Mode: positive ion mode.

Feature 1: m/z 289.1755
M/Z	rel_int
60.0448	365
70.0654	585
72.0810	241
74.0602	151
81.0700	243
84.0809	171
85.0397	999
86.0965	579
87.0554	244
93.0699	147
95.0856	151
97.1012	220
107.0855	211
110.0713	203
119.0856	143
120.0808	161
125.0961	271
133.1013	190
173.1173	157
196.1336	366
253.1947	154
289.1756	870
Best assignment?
Ion formula probably C13H25N2O5+. The call may need more than this one scan. Confidence 0.61. Eluted at 2.5 min.
Assigned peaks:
  289.1756 = C13H25N2O5+ precursor
  196.1336 = C11H18NO2+
  173.1173 = C9H17O3+
  133.1013 = C10H13+
  125.0961 = C8H13O+
  120.0808 = C8H10N+
  119.0856 = C9H11+
  107.0855 = C8H11+
  97.1012 = C7H13+
  95.0856 = C7H11+
  93.0699 = C7H9+
  87.0554 = C3H7N2O+
  86.0965 = C5H12N+
  85.0397 = C3H5N2O+
  84.0809 = C5H10N+
  81.0700 = C6H9+
  74.0602 = C3H8NO+
  72.0810 = C4H10N+
  70.0654 = C4H8N+
  60.0448 = C2H6NO+

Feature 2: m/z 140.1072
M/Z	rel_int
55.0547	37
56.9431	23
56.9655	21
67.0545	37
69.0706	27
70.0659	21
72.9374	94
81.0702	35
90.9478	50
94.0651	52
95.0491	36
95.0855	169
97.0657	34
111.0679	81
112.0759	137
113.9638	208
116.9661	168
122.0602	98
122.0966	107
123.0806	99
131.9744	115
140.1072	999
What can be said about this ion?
Composition C8H14NO+; not identified further. Confidence 0.91. Eluted at 2.5 min.
Assigned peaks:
  140.1072 = C8H14NO+ precursor
  123.0806 = C8H11O+
  122.0966 = C8H12N+
  112.0759 = C6H10NO+
  97.0657 = C6H9O+
  95.0855 = C7H11+
  95.0491 = C6H7O+
  94.0651 = C6H8N+
  81.0702 = C6H9+
  70.0659 = C4H8N+
  69.0706 = C5H9+
  67.0545 = C5H7+
  55.0547 = C4H7+

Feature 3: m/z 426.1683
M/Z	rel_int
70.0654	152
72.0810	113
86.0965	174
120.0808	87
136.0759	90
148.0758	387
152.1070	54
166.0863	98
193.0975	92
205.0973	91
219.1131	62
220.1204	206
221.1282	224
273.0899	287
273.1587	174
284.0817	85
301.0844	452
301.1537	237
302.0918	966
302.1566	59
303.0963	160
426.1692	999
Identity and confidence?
Formula candidates: C19H28N3O6S+ (score 0.26, explains 100%). Small ions: 120.0808 C8H10N+, 86.0965 C5H12N+, 72.0810 C4H10N+, 70.0654 C4H8N+. Commonly read as 86.0965 (leucine or isoleucine immonium), 70.0654 (proline immonium), though other structures fit. Eluted at 2.5 min.

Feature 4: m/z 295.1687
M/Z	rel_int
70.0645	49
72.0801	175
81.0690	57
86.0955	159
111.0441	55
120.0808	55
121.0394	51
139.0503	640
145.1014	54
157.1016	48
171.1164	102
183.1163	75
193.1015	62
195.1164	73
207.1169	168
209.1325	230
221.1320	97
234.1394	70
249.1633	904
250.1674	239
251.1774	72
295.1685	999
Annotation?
Formula candidates: C12H27N2O4S+ (score 0.11, explains 85%). Neutral losses: CH2O2 to 249.1633. Small ions: 171.1164 C13H15+, 157.1016 C12H13+, 145.1014 C11H13+, 120.0808 C8H10N+, 86.0955 C5H12N+, 72.0801 C4H10N+, 70.0645 C4H8N+. Commonly read as 86.0955 (leucine or isoleucine immonium), though other structures fit. Eluted at 2.5 min.

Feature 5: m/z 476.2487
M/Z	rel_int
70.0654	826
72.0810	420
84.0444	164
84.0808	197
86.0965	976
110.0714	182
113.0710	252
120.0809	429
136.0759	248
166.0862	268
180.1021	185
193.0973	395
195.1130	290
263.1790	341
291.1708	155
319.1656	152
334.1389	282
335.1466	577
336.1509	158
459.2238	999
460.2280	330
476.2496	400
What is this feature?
Neutral losses: NH3 to 459.2238. Small ions: 120.0809 C8H10N+, 113.0710 C5H9N2O+, 86.0965 C5H12N+, 84.0808 C5H10N+, 84.0444 C4H6NO+, 72.0810 C4H10N+, 70.0654 C4H8N+. Commonly read as 120.0809 (phenylalanine immonium), 86.0965 (leucine or isoleucine immonium), 84.0808 (lysine or pipecolate immonium), though other structures fit. Eluted at 2.5 min.

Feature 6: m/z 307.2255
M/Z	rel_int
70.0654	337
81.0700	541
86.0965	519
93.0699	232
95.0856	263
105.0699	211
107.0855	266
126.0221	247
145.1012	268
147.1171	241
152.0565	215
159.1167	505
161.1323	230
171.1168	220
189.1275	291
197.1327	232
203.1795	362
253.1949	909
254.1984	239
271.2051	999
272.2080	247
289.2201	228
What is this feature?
Neutral losses: 2 H2O to 271.2051, 3 H2O to 253.1949. Small ions: 161.1323 C12H17+, 159.1167 C12H15+, 147.1171 C11H15+, 145.1012 C11H13+, 107.0855 C8H11+, 105.0699 C8H9+, 95.0856 C7H11+, 93.0699 C7H9+, 86.0965 C5H12N+, 81.0700 C6H9+, 70.0654 C4H8N+. Commonly read as 86.0965 (leucine or isoleucine immonium), 70.0654 (proline immonium), though other structures fit. Eluted at 2.5 min.

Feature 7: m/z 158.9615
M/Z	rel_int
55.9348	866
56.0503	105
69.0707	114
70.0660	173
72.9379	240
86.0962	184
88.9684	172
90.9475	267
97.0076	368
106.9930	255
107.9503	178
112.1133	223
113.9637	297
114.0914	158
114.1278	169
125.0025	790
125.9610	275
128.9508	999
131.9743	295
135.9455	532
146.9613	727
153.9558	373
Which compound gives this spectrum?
Likely inorganic or metal-containing ion. Confidence 0.80. Eluted at 2.5 min.

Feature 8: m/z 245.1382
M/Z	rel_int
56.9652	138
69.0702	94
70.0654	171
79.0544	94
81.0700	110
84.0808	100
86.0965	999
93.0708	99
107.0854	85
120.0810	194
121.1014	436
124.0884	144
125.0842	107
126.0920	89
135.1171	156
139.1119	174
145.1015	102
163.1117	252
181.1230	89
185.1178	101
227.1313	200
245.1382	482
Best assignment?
Neutral losses: C2H4O2 to 185.1178. Small ions: 145.1015 C11H13+, 135.1171 C10H15+, 126.0920 C7H12NO+, 121.1014 C9H13+, 120.0810 C8H10N+, 107.0854 C8H11+, 93.0708 C7H9+, 86.0965 C5H12N+, 84.0808 C5H10N+, 81.0700 C6H9+, 79.0544 C6H7+, 70.0654 C4H8N+, 69.0702 C5H9+. Commonly read as 120.0810 (phenylalanine immonium), 86.0965 (leucine or isoleucine immonium), 70.0654 (proline immonium), though other structures fit. Eluted at 2.5 min.

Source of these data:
Species: Mus musculus
Instrument: Q-Exactive
Preparation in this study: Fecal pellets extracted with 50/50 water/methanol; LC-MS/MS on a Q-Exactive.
Setting: In chamber
Cage: 5
Latitude and longitude as deposited: 32.84 N, 117.26 W
Material: feces
Extract: 50/50 water/methanol
Genotype: LDLR knockout
Medium: high-fat diet
Dose: 6 weeks
Treatment: intermittent hypoxia (IHH)
Time: collection 11
Study: Mouse Fecal Metabolites
